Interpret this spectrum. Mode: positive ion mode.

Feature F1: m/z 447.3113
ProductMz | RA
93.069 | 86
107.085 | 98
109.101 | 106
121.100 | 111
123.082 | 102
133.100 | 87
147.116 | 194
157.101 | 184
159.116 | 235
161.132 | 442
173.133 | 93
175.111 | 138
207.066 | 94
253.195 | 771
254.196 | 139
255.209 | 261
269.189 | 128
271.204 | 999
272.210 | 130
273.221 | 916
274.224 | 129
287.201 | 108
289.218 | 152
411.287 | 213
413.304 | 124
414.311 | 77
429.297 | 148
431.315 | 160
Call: Likely formula C27H42O5 ([M+H]+, ion C27H43O5+). Eluted at 256 s.
Fragment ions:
  m/z 429.297 C27H41O4+ (loss of H2O)
  m/z 411.287 C27H39O3+ (loss of 2 H2O)
  m/z 271.204 C19H27O+
  m/z 269.189 C19H25O+
  m/z 255.209 C19H27+
  m/z 253.195 C19H25+
  m/z 175.111 C12H15O+
  m/z 161.132 C12H17+
  m/z 159.116 C12H15+
  m/z 157.101 C12H13+
  m/z 147.116 C11H15+
  m/z 133.100 C10H13+
  m/z 121.100 C9H13+
  m/z 109.101 C8H13+
  m/z 107.085 C8H11+
  m/z 93.069 C7H9+

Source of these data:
Listed for the study as a whole: Acremonium antarcticum, Acremonium blochii, Acremonium furcatum, Acremonium persicinum
Mass spectrometer: impact HD
Preparation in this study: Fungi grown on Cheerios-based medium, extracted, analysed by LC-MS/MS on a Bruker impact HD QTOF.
Medium: Cheerios-based medium
Method: LC-MS/MS, Bruker impact HD
Data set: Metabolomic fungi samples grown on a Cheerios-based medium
